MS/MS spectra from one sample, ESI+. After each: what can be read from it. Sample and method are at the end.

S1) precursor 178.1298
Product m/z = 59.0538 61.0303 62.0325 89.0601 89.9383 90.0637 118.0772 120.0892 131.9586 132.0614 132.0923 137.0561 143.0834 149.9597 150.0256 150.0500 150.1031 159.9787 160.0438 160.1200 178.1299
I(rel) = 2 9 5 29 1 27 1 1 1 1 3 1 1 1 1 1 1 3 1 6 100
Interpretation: Losses from the precursor: H2O to 160.1200. It comes off at 831 s.

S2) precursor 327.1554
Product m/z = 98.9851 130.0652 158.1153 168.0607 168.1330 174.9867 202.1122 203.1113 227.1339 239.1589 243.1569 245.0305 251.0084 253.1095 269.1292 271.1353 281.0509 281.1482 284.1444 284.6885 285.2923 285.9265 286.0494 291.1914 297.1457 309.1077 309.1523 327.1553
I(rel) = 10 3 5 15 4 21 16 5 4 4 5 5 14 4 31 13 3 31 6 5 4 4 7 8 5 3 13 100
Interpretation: Losses from the precursor: CH2O to 297.1457. Small ions: 130.0652 C9H8N+. It comes off at 835 s.

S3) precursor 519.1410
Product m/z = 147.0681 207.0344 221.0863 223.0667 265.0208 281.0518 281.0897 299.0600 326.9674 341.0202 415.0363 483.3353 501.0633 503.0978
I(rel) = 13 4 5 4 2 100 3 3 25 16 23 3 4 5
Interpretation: Reads as siloxane background ion. (p = 0.95). It comes off at 842 s.

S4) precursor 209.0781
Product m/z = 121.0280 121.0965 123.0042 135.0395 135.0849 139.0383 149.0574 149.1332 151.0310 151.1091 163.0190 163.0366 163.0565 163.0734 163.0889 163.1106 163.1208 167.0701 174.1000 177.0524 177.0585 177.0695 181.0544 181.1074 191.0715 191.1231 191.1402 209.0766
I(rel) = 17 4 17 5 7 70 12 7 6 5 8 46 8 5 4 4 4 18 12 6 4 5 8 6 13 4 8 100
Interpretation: Losses from the precursor: C2H6O to 163.0366, C2H4O2 to 149.0574. Small ions: 121.0965 C4H13N2O2+. It comes off at 849 s.

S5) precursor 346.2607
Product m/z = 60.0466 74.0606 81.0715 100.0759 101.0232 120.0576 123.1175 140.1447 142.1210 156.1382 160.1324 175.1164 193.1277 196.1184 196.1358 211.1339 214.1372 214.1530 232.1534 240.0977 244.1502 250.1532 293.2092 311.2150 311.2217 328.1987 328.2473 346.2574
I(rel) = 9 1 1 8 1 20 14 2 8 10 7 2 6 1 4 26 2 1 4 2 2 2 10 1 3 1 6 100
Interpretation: Candidate ion formulas, none certain: C18H36NO5+ (score 0.79, explains 51%). The first would be C18H35NO5 as [M+H]+. Under C18H36NO5+: main product ions: 328.2473 C18H34NO4+, 311.2217 C18H31O4+, 232.1534 C11H22NO4+, 196.1184 C7H18NO5+, 160.1324 C8H18NO2+, 156.1382 C9H18NO+, 140.1447 C9H18N+, 123.1175 C9H15+, 101.0232 C4H5O3+, 100.0759 C5H10NO+. It comes off at 851 s.

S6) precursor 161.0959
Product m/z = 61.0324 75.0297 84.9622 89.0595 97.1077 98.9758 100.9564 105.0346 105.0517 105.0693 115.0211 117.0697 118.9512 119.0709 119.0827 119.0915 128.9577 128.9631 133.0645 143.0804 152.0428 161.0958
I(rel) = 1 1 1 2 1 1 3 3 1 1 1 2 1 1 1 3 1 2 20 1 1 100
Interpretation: Likely formula C11H12O ([M+H]+, ion C11H13O+). This scan alone may not settle the call. (p = 0.80). It comes off at 855 s.
Peak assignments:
- 161.0958 = C11H13O+ (precursor)
- 133.0645 = C9H9O+
- 117.0697 = C9H9+
- 105.0346 = C7H5O+

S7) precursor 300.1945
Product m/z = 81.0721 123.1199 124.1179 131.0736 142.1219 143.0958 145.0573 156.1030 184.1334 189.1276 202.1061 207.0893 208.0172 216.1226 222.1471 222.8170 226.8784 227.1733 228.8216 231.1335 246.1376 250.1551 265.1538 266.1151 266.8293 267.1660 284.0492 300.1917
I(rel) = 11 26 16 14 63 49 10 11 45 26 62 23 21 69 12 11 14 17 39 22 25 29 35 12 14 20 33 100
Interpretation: Losses from the precursor: C6H6 to 222.1471. Small ions: 156.1030 C8H14NO2+. It comes off at 856 s.

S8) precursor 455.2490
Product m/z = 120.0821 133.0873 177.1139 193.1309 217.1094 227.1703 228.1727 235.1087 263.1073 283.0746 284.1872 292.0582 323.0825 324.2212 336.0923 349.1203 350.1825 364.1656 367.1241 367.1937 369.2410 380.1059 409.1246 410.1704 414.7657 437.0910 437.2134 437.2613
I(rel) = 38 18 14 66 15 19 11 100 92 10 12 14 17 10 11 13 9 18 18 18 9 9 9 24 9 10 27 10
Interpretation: Small ions: 120.0821 C8H10N+. Often a marker: 120.0821 (phenylalanine immonium); isomers are possible. It comes off at 862 s.

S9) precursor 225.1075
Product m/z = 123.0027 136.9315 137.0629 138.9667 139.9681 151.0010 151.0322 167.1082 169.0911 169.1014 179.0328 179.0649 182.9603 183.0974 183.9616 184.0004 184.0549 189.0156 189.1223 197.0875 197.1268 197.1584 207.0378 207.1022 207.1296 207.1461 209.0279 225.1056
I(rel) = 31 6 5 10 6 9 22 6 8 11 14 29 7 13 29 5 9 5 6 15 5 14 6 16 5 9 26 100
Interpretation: Losses from the precursor: C2H2O to 183.0974, C2H6O to 179.0649. It comes off at 863 s.

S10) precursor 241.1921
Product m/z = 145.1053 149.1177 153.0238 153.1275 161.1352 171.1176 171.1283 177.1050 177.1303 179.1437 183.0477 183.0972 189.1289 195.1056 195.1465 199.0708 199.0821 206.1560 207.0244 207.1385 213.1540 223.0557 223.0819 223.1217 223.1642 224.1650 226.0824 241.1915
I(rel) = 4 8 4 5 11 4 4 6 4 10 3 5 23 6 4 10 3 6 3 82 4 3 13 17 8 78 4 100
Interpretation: Candidate ion formulas, none certain: C13H25N2O2+ (score 0.37, explains 25%). Losses from the precursor: NH3 to 224.1650. It comes off at 866 s.

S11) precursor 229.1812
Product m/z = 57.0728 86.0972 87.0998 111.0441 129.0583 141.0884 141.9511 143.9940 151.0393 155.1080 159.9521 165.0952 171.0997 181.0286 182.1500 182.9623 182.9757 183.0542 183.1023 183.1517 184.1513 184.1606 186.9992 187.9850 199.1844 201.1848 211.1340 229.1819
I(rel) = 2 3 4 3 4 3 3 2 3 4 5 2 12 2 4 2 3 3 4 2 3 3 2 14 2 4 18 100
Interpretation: Losses from the precursor: CH3NO to 184.1606. Small ions: 155.1080 C9H15O2+. It comes off at 869 s.

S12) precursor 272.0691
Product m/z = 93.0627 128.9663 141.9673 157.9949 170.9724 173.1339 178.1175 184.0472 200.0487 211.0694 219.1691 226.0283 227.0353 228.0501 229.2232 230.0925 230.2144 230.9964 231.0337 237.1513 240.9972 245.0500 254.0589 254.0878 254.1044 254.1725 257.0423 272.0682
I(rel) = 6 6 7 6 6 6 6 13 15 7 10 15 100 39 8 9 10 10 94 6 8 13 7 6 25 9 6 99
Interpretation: Losses from the precursor: C2H6O to 226.0283. It comes off at 872 s.

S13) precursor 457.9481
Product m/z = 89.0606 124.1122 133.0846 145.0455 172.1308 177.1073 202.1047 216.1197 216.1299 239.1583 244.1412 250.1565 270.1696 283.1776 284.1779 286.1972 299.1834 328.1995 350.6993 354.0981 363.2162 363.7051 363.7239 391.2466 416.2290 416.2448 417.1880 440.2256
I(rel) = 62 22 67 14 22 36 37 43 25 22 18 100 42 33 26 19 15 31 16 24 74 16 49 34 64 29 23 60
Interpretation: Small ions: 124.1122 C8H14N+, 89.0606 C4H9O2+. Often a marker: 89.0606 (polyethylene glycol unit); isomers are possible. It comes off at 880 s.

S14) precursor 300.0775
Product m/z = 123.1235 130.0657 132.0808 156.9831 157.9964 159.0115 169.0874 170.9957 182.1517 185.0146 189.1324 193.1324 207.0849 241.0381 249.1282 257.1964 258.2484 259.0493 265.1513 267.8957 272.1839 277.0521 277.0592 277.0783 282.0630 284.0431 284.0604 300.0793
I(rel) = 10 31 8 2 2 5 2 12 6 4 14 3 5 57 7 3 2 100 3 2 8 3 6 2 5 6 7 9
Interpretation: Small ions: 132.0808 C9H10N+, 130.0657 C9H8N+. Often a marker: 130.0657 (indole methylene); isomers are possible. It comes off at 886 s.

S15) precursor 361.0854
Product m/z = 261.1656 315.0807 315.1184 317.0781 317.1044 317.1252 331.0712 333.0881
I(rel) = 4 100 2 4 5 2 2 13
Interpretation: Candidate ion formulas, none certain: C18H18O6P+ (score 0.15, explains 58%). Losses from the precursor: CH2O2 to 315.0807. It comes off at 893 s.

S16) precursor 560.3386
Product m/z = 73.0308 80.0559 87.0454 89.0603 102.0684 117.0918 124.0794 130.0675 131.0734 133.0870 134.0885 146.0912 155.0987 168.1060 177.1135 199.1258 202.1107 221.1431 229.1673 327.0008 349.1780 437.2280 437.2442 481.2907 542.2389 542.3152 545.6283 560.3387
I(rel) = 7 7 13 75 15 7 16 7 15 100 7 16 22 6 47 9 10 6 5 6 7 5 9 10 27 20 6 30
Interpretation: Small ions: 133.0870 C6H13O3+, 117.0918 C6H13O2+, 89.0603 C4H9O2+, 87.0454 C4H7O2+. Often a marker: 133.0870 (polyethylene glycol unit), 89.0603 (polyethylene glycol unit); isomers are possible. It comes off at 897 s.

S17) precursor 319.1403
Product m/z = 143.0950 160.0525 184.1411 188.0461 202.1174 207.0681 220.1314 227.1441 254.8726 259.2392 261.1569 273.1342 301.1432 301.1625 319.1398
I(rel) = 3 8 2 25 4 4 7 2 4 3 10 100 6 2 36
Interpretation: Candidate ion formulas, none certain: C15H19N4O4+ (score 0.30, explains 53%). Losses from the precursor: CH2O2 to 273.1342. It comes off at 898 s.

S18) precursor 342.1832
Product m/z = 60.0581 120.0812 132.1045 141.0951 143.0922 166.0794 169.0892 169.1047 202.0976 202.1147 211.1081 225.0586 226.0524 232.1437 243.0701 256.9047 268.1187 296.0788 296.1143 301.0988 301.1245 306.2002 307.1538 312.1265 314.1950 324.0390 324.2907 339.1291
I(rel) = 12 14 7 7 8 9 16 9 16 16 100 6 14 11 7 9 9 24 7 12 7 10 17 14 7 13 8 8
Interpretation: Small ions: 143.0922 C5H11N4O+, 120.0812 C8H10N+. It comes off at 898 s.

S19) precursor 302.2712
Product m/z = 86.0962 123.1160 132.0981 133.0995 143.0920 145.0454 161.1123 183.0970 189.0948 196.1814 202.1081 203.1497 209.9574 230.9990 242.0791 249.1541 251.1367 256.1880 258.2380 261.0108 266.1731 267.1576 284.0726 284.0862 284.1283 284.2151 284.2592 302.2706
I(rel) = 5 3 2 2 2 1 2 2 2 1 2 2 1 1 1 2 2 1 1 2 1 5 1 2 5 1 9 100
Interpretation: Losses from the precursor: H2O to 284.2592. Small ions: 86.0962 C5H12N+. Often a marker: 86.0962 (leucine or isoleucine immonium); isomers are possible. It comes off at 899 s.

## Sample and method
Organism: Aspergillus sydowii
Mass spectrometer: TripleTOF 5600
Preparation in this study: Cell-free supernatant lyophilized, extracted with cold acetone, resuspended in water:acetonitrile 95:5. Phenyl-Hexyl nanoLC, TripleTOF 5600+ ESI positive, data-dependent acquisition.
Run details: time: 4 days; strain: EXF-12860; treatment: 5.13 M NaCl; method: TripleTOF 5600+ positive, Phenyl-Hexyl nanoLC; material: culture supernatant
Project: Untargeted Metabolomics of cell-free extracts from Aspergillus sydowii grown under low- and high-salt conditions
Tags: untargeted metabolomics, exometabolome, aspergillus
